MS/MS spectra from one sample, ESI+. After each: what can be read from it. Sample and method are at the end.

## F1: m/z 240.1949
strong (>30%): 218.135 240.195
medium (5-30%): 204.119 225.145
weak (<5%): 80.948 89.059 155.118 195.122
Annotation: Best ion formula, uncertain: C14H26NO2+. Another ion of the same compound would help confirm this. tR 345 s.

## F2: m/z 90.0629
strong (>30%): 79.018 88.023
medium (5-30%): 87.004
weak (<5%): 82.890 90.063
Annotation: Best ion formula, uncertain: C4H9O2+. The selected precursor is its M+1 isotope peak. tR 91 s.

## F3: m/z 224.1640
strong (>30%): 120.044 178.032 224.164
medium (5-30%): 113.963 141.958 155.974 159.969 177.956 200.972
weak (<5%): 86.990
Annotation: Best ion formula, uncertain: C13H22NO2+. Another ion of the same compound would help confirm this. tR 184 s.

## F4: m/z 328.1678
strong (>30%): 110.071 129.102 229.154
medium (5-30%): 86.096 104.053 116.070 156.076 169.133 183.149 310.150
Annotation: Small ions: 169.133 C9H17N2O+, 156.076 C6H10N3O2+, 129.102 C6H13N2O+, 116.070 C5H10NO2+, 110.071 C5H8N3+, 86.096 C5H12N+. Commonly read as 110.071 (histidine immonium), 86.096 (leucine or isoleucine immonium), though other structures fit. Formula candidates: C15H26N3O3S+ (score 0.43, explains 81%). tR 109 s.

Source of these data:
Organism: Homo sapiens
Instrument: Q Exactive
Sample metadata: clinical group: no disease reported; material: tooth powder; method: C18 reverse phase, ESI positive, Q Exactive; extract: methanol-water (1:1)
Title: phase2 1000 teeth
Repository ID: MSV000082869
